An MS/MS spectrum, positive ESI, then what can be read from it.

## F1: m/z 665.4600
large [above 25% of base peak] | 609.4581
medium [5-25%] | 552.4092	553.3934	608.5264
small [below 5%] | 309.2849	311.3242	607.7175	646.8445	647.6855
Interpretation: Ion formula probably C42H64O4P+. What was isolated is the M+2 isotope of that ion. RT = 3679 s

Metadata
Species: Homo sapiens
Mass spectrometer: LTQ Orbitrap Velos
Material: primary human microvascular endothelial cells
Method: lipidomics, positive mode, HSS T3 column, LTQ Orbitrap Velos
Time: 48 h
Extract: MPLEx chloroform phase (lipids)
Treatment: icMERS-CoV infection
Title: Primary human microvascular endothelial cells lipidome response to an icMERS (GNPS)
